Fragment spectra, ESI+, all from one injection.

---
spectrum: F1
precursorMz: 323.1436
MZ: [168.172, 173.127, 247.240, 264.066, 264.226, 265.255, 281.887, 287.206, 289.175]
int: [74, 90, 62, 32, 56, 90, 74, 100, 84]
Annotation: Ion formula probably C15H24NaO6+. This scan alone may not settle the call. Much of the strong signal is not assigned to this ion. Retention time: 4.9 min.

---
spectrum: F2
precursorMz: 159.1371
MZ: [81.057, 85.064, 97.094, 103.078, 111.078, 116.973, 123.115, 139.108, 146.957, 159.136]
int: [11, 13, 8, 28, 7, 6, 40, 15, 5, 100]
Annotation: Likely formula C9H18O2 ([M+H]+, ion C9H19O2+). Retention time: 4.9 min.

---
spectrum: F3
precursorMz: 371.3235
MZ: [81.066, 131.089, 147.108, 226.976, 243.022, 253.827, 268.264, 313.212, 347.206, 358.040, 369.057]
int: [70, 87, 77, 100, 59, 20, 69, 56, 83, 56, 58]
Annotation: Ion formula probably C21H43N2O3+. This scan alone may not settle the call. Retention time: 5.3 min.

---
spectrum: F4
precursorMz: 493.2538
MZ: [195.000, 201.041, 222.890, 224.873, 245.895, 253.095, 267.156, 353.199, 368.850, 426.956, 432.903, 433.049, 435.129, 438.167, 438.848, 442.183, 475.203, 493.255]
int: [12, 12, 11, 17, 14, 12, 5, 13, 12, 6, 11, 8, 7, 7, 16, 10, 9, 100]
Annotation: Ion formula probably C21H43NaO9P+. This scan alone may not settle the call. Retention time: 5.6 min.

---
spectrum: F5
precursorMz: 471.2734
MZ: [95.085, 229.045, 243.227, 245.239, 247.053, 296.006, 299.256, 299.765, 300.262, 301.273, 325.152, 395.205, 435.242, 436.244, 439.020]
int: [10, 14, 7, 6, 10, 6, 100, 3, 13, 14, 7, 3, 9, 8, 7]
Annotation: Likely the lipid LPG 15:0 (C21H43O9P, [M+H]+). Retention time: 5.6 min.
Peak assignments: 301.273 C18H37O3+; 299.256 C18H35O3+; 229.045 C6H14O7P+; 95.085 C7H11+

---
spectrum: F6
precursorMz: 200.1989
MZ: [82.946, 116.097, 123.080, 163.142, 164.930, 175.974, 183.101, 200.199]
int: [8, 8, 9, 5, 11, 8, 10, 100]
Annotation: Ion formula probably C12H26NO+. This scan alone may not settle the call. Retention time: 5.6 min.

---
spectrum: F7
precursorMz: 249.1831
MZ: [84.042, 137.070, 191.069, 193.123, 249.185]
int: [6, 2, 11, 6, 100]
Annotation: Ion formula probably C16H25O2+. This scan alone may not settle the call. Retention time: 5.9 min.

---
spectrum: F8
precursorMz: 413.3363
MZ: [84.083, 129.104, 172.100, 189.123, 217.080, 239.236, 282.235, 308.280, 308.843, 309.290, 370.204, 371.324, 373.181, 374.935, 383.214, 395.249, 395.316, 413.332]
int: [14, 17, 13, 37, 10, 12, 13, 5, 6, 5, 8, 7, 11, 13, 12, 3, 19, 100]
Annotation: Ion formula probably C23H45N2O4+. Retention time: 6.2 min.

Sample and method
Organism: Staphylococcus aureus
Instrument: maXis
This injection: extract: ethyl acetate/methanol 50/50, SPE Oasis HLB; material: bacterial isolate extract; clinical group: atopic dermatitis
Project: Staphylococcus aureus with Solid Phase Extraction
